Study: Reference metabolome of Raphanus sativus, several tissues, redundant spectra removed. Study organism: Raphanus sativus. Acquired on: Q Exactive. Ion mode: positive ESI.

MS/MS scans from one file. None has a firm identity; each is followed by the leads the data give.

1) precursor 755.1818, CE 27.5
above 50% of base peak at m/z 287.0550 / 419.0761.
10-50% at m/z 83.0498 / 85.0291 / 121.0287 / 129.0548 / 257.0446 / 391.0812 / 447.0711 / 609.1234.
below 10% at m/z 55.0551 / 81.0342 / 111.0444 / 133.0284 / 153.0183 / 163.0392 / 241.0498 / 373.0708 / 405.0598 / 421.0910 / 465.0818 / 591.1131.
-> Likely formula C36H34O18 ([M+H]+, ion C36H35O18+). Confidence 0.81.
Peak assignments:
m/z 55.0551 C4H7+
m/z 83.0498 C5H7O+
m/z 85.0291 C4H5O2+
m/z 111.0444 C6H7O2+
m/z 121.0287 C7H5O2+
m/z 129.0548 C6H9O3+
m/z 153.0183 C7H5O4+
m/z 163.0392 C9H7O3+
m/z 257.0446 C14H9O5+
m/z 287.0550 C15H11O6+
m/z 373.0708 C22H13O6+
m/z 391.0812 C22H15O7+
m/z 419.0761 C23H15O8+
m/z 447.0711 C24H15O9+
m/z 465.0818 C24H17O10+

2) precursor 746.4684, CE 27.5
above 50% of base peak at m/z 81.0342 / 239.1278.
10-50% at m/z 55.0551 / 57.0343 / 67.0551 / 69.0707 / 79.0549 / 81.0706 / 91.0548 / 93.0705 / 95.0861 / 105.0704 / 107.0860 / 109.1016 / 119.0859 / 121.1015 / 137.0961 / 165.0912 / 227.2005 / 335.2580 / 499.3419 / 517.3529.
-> Small ions: 137.0961 C9H13O+, 121.1015 C9H13+, 119.0859 C9H11+, 109.1016 C8H13+, 107.0860 C8H11+, 105.0704 C8H9+, 95.0861 C7H11+, 93.0705 C7H9+, 91.0548 C7H7+. Commonly read as 91.0548 (benzyl or tropylium), though other structures fit.

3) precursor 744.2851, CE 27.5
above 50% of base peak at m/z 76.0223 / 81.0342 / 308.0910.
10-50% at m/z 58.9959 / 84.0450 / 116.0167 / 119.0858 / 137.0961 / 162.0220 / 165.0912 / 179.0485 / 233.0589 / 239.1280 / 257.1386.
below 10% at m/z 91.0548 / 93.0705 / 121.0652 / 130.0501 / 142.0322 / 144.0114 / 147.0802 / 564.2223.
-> Small ions: 137.0961 C9H13O+, 130.0501 C5H8NO3+, 119.0858 C9H11+, 91.0548 C7H7+, 84.0450 C4H6NO+.

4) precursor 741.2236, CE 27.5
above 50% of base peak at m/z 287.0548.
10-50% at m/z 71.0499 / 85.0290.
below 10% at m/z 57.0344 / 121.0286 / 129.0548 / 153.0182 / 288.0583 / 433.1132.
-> Tentatively CC1OC(Oc2c(-c3ccc(O)cc3)oc3cc(OC4OC(CO)C(O)C(O)C4OC4OC(C)C(O)C(O)C4O)cc(O)c3c2=O)C(O)C(O)C1O or a related isomer (C33H40O19, [M+H]+). Likely class: Flavonoids. Confidence 0.53.
Chance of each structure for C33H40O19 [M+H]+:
Kaempferol-3-Glucoside-2''-Rhamnoside-7-Rhamnoside, CC1OC(Oc2cc(O)c3c(=O)c(OC4OC(CO)C(O)C(O)C4OC4OC(C)C(O)C(O)C4O)c(-c4ccc(O)cc4)oc3c2)C(O)C(O)C1O (16%)
CC1OC(Oc2cc(O)c3c(=O)c(OC4OC(C)C(O)C(O)C4OC4OC(CO)C(O)C(O)C4O)c(-c4ccc(O)cc4)oc3c2)C(O)C(O)C1O (10%)
CC1OC(Oc2c(-c3ccc(O)cc3)oc3cc(OC4OC(CO)C(O)C(O)C4OC4OC(C)C(O)C(O)C4O)cc(O)c3c2=O)C(O)C(O)C1O (9%)
CC1OC(Oc2cc(O)c3c(=O)c(OC4OC(C)C(OC5OC(CO)C(O)C(O)C5O)C(O)C4O)c(-c4ccc(O)cc4)oc3c2)C(O)C(O)C1O (8%)
none of these (57%)
Peak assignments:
m/z 71.0499 C4H7O+
m/z 85.0290 C4H5O2+
m/z 129.0548 C6H9O3+
m/z 287.0548 C15H11O6+
m/z 433.1132 C21H21O10+

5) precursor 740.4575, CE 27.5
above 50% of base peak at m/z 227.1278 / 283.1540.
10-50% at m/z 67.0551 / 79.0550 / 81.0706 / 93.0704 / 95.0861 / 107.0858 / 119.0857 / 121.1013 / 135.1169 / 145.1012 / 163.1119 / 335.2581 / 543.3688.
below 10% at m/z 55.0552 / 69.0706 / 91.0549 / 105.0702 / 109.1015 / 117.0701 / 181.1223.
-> Best ion formula, uncertain: C39H66NO12+. Confidence 0.64.
Peak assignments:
m/z 55.0552 C4H7+
m/z 67.0551 C5H7+
m/z 69.0706 C5H9+
m/z 79.0550 C6H7+
m/z 81.0706 C6H9+
m/z 91.0549 C7H7+
m/z 93.0704 C7H9+
m/z 95.0861 C7H11+
m/z 105.0702 C8H9+
m/z 107.0858 C8H11+
m/z 109.1015 C8H13+
m/z 117.0701 C9H9+
m/z 119.0857 C9H11+
m/z 121.1013 C9H13+
m/z 135.1169 C10H15+
m/z 145.1012 C11H13+
m/z 163.1119 C11H15O+
m/z 181.1223 C11H17O2+
m/z 227.1278 C12H19O4+
m/z 283.1540 C15H23O5+
m/z 335.2581 C21H35O3+
m/z 543.3688 C33H51O6+ (loss of C6H15NO6)

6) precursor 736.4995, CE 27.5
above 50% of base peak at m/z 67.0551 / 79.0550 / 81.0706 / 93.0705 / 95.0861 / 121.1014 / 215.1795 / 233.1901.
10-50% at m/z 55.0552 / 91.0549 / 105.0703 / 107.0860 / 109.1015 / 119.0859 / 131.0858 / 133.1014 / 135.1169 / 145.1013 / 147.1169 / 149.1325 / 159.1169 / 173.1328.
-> Small ions: 173.1328 C13H17+, 159.1169 C12H15+, 149.1325 C11H17+, 147.1169 C11H15+, 145.1013 C11H13+, 135.1169 C10H15+, 133.1014 C10H13+, 131.0858 C10H11+, 121.1014 C9H13+, 119.0859 C9H11+, 109.1015 C8H13+, 107.0860 C8H11+, 105.0703 C8H9+, 95.0861 C7H11+, 93.0705 C7H9+, 91.0549 C7H7+. Commonly read as 91.0549 (benzyl or tropylium), though other structures fit.

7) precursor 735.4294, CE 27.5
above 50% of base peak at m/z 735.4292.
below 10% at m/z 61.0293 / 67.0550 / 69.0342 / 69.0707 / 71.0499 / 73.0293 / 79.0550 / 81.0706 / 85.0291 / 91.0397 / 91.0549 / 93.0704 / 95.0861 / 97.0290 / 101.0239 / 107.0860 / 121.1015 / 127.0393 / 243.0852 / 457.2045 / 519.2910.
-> Small ions: 127.0393 C6H7O3+, 121.1015 C9H13+, 107.0860 C8H11+, 101.0239 C4H5O3+, 97.0290 C5H5O2+, 95.0861 C7H11+, 93.0704 C7H9+, 91.0549 C7H7+, 91.0397 C3H7O3+, 85.0291 C4H5O2+. Commonly read as 91.0549 (benzyl or tropylium), though other structures fit.

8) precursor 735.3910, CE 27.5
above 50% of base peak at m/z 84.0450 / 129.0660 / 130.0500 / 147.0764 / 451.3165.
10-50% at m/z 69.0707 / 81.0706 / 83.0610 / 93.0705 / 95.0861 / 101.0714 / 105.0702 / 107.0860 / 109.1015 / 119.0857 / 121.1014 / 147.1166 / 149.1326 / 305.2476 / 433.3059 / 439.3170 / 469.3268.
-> Small ions: 149.1326 C11H17+, 147.0764 C5H11N2O3+, 130.0500 C5H8NO3+, 129.0660 C5H9N2O2+, 121.1014 C9H13+, 119.0857 C9H11+, 109.1015 C8H13+, 107.0860 C8H11+, 105.0702 C8H9+, 101.0714 C4H9N2O+, 95.0861 C7H11+, 93.0705 C7H9+, 84.0450 C4H6NO+, 83.0610 C4H7N2+, 81.0706 C6H9+. Commonly read as 84.0450 (glutamate or glutamine fragment), though other structures fit.

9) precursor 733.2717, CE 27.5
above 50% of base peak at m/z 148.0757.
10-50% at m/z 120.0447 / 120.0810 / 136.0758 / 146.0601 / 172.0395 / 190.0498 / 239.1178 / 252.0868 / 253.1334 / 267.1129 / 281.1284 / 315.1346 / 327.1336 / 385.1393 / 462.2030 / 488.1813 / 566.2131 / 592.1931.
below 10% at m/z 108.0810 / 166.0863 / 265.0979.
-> Best ion formula, uncertain: C37H41N4O12+. Likely class: Tetrapyrroles and derivatives. Confidence 0.59.
Peak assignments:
m/z 108.0810 C7H10N+
m/z 120.0447 C7H6NO+
m/z 120.0810 C8H10N+
m/z 136.0758 C8H10NO+
m/z 146.0601 C9H8NO+
m/z 148.0757 C9H10NO+
m/z 166.0863 C9H12NO2+
m/z 172.0395 C10H6NO2+
m/z 190.0498 C10H8NO3+
m/z 239.1178 C15H15N2O+
m/z 252.0868 C12H14NO5+
m/z 253.1334 C16H17N2O+
m/z 265.0979 C16H13N2O2+
m/z 267.1129 C16H15N2O2+
m/z 281.1284 C17H17N2O2+
m/z 315.1346 C17H19N2O4+
m/z 385.1393 C20H21N2O6+
m/z 462.2030 C26H28N3O5+
m/z 488.1813 C24H28N2O9+•
m/z 566.2131 C29H32N3O9+ (loss of C8H9NO3)
m/z 592.1931 C30H30N3O10+ (loss of C7H11NO2)

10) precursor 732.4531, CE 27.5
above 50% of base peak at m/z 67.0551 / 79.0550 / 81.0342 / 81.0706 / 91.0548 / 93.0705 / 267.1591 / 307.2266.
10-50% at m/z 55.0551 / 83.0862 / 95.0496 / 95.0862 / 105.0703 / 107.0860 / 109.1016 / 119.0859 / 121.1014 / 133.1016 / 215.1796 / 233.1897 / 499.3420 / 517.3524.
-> Best ion formula, uncertain: C37H66NO13+. Confidence 0.59.
Peak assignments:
m/z 55.0551 C4H7+
m/z 67.0551 C5H7+
m/z 79.0550 C6H7+
m/z 81.0342 C5H5O+
m/z 81.0706 C6H9+
m/z 83.0862 C6H11+
m/z 91.0548 C7H7+
m/z 93.0705 C7H9+
m/z 95.0496 C6H7O+
m/z 95.0862 C7H11+
m/z 105.0703 C8H9+
m/z 107.0860 C8H11+
m/z 109.1016 C8H13+
m/z 119.0859 C9H11+
m/z 121.1014 C9H13+
m/z 133.1016 C10H13+
m/z 215.1796 C16H23+
m/z 233.1897 C16H25O+
m/z 267.1591 C15H23O4+
m/z 307.2266 C19H31O3+

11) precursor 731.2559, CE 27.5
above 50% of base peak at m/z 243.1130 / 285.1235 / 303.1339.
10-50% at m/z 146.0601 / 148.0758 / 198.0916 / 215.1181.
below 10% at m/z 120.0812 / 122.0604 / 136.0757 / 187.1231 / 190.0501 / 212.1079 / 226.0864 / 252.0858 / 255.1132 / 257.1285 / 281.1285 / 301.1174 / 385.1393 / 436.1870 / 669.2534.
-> Small ions: 148.0758 C9H10NO+, 146.0601 C9H8NO+, 136.0757 C8H10NO+, 122.0604 C7H8NO+, 120.0812 C8H10N+. Ranked ion formulas (unconfirmed): C37H39N4O12+ (97% of fragment height).

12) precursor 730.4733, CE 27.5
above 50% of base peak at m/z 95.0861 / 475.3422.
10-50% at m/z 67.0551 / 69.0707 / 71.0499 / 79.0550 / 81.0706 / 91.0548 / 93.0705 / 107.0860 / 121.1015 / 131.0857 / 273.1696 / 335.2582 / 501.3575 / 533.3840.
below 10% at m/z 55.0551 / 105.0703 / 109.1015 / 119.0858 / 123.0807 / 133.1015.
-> Likely formula C38H64O12 ([M+NH4]+, ion C38H68NO12+). Confidence 0.72.
Peak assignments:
m/z 55.0551 C4H7+
m/z 67.0551 C5H7+
m/z 69.0707 C5H9+
m/z 71.0499 C4H7O+
m/z 79.0550 C6H7+
m/z 81.0706 C6H9+
m/z 91.0548 C7H7+
m/z 93.0705 C7H9+
m/z 95.0861 C7H11+
m/z 105.0703 C8H9+
m/z 107.0860 C8H11+
m/z 109.1015 C8H13+
m/z 119.0858 C9H11+
m/z 121.1015 C9H13+
m/z 123.0807 C8H11O+
m/z 131.0857 C10H11+
m/z 133.1015 C10H13+
m/z 273.1696 C14H25O5+
m/z 335.2582 C21H35O3+
m/z 475.3422 C29H47O5+
m/z 533.3840 C32H53O6+ (loss of C6H15NO6)

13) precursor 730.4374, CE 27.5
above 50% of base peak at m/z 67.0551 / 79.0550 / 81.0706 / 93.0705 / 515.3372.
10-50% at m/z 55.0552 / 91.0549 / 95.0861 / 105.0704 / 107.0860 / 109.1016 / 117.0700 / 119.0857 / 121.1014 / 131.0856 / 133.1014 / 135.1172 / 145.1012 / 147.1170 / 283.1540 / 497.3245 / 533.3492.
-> Likely formula C37H60O13 ([M+NH4]+, ion C37H64NO13+). Confidence 0.80.
Peak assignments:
m/z 55.0552 C4H7+
m/z 67.0551 C5H7+
m/z 79.0550 C6H7+
m/z 81.0706 C6H9+
m/z 91.0549 C7H7+
m/z 93.0705 C7H9+
m/z 95.0861 C7H11+
m/z 105.0704 C8H9+
m/z 107.0860 C8H11+
m/z 109.1016 C8H13+
m/z 117.0700 C9H9+
m/z 119.0857 C9H11+
m/z 121.1014 C9H13+
m/z 131.0856 C10H11+
m/z 133.1014 C10H13+
m/z 135.1172 C10H15+
m/z 145.1012 C11H13+
m/z 147.1170 C11H15+
m/z 283.1540 C15H23O5+
m/z 533.3492 C31H49O7+ (loss of C6H15NO6)

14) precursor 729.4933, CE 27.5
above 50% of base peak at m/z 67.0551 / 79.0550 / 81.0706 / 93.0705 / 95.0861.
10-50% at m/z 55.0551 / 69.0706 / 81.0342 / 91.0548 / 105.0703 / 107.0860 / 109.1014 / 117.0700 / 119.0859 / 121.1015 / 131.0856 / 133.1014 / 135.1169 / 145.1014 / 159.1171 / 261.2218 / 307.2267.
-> Small ions: 159.1171 C12H15+, 145.1014 C11H13+, 135.1169 C10H15+, 133.1014 C10H13+, 131.0856 C10H11+, 121.1015 C9H13+, 119.0859 C9H11+, 117.0700 C9H9+, 109.1014 C8H13+, 107.0860 C8H11+, 105.0703 C8H9+, 95.0861 C7H11+, 93.0705 C7H9+, 91.0548 C7H7+. Commonly read as 91.0548 (benzyl or tropylium), though other structures fit.

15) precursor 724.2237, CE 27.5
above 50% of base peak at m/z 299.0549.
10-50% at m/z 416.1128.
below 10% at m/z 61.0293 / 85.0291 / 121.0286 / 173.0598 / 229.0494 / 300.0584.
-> Ranked ion formulas (unconfirmed): C36H38NO15+ (85% of fragment height). Assuming C36H38NO15+: assigned ions: 416.1128 C24H18NO6+, 299.0549 C16H11O6+, 229.0494 C13H9O4+, 121.0286 C7H5O2+.

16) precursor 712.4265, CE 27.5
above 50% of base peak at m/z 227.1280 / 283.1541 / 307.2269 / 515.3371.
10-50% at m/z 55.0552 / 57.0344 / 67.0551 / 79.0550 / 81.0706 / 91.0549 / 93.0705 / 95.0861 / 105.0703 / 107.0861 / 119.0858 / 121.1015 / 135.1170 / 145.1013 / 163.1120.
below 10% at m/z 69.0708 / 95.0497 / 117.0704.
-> Likely formula C37H58O12 ([M+NH4]+, ion C37H62NO12+). Confidence 0.85.
Peak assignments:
m/z 55.0552 C4H7+
m/z 57.0344 C3H5O+
m/z 67.0551 C5H7+
m/z 69.0708 C5H9+
m/z 79.0550 C6H7+
m/z 81.0706 C6H9+
m/z 91.0549 C7H7+
m/z 93.0705 C7H9+
m/z 95.0497 C6H7O+
m/z 95.0861 C7H11+
m/z 105.0703 C8H9+
m/z 107.0861 C8H11+
m/z 117.0704 C9H9+
m/z 119.0858 C9H11+
m/z 121.1015 C9H13+
m/z 135.1170 C10H15+
m/z 145.1013 C11H13+
m/z 163.1120 C11H15O+
m/z 227.1280 C12H19O4+
m/z 283.1541 C15H23O5+
m/z 307.2269 C19H31O3+
m/z 515.3371 C31H47O6+ (loss of C6H15NO6)

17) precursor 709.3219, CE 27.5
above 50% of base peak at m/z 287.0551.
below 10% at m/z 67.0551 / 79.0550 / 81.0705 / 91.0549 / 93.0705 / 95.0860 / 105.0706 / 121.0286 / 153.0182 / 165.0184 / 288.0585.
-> Best ion formula, uncertain: C39H49O12+. Confidence 0.83.
Peak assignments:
m/z 67.0551 C5H7+
m/z 81.0705 C6H9+
m/z 287.0551 C15H11O6+

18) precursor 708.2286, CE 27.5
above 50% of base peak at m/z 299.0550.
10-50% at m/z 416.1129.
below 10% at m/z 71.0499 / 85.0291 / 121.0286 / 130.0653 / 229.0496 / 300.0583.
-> Best ion formula, uncertain: C36H38NO14+. Confidence 0.70.
Peak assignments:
m/z 71.0499 C4H7O+
m/z 85.0291 C4H5O2+
m/z 121.0286 C7H5O2+
m/z 130.0653 C9H8N+
m/z 299.0550 C16H11O6+
m/z 416.1129 C24H18NO6+

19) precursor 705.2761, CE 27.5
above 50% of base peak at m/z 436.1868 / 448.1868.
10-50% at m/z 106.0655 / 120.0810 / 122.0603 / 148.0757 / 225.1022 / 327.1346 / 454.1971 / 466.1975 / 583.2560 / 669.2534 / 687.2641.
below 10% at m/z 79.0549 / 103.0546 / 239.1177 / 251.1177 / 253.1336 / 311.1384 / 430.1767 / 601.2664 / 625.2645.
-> Small ions: 148.0757 C9H10NO+, 122.0603 C7H8NO+, 120.0810 C8H10N+, 106.0655 C7H8N+, 103.0546 C8H7+. Commonly read as 120.0810 (phenylalanine immonium), though other structures fit. Ranked ion formulas (unconfirmed): C40H41N4O6S+ (97% of fragment height).

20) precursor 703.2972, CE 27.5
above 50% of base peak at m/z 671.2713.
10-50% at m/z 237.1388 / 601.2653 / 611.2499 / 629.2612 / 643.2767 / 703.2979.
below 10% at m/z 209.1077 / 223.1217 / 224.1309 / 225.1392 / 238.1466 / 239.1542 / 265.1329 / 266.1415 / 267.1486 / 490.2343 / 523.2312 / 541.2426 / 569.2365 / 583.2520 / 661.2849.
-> Best ion formula, uncertain: C37H43N4O10+. Confidence 0.61.
Peak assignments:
m/z 209.1077 C14H13N2+
m/z 225.1392 C15H17N2+
m/z 237.1388 C16H17N2+
m/z 239.1542 C16H19N2+
m/z 490.2343 C28H32N3O5+
m/z 523.2312 C25H35N2O10+ (loss of C12H8N2)
m/z 601.2653 C30H39N3O10+•
m/z 611.2499 C34H35N4O7+ (loss of C3H8O3)
m/z 629.2612 C34H37N4O8+ (loss of C3H6O2)
m/z 643.2767 C35H39N4O8+ (loss of C2H4O2)
m/z 671.2713 C36H39N4O9+ (loss of CH4O)
m/z 703.2979 precursor

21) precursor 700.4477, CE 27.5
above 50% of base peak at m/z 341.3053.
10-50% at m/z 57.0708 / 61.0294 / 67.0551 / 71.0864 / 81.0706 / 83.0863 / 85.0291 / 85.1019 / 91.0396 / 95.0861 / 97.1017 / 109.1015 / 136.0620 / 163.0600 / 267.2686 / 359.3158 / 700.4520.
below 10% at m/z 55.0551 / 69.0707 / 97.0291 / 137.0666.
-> Best ion formula, uncertain: C33H66NO14+.
Peak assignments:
m/z 55.0551 C4H7+
m/z 57.0708 C4H9+
m/z 61.0294 C2H5O2+
m/z 67.0551 C5H7+
m/z 69.0707 C5H9+
m/z 71.0864 C5H11+
m/z 81.0706 C6H9+
m/z 83.0863 C6H11+
m/z 85.0291 C4H5O2+
m/z 85.1019 C6H13+
m/z 91.0396 C3H7O3+
m/z 95.0861 C7H11+
m/z 97.0291 C5H5O2+
m/z 97.1017 C7H13+
m/z 109.1015 C8H13+
m/z 163.0600 C6H11O5+
m/z 267.2686 C18H35O+
m/z 341.3053 C21H41O3+
m/z 359.3158 C21H43O4+
m/z 700.4520 precursor

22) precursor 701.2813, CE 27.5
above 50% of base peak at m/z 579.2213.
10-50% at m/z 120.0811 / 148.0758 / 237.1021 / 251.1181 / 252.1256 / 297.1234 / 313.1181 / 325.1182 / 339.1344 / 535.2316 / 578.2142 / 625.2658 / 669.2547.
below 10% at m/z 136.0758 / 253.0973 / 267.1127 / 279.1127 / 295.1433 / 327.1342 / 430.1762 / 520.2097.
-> Small ions: 148.0758 C9H10NO+, 136.0758 C8H10NO+, 120.0811 C8H10N+. Commonly read as 120.0811 (phenylalanine immonium), though other structures fit.
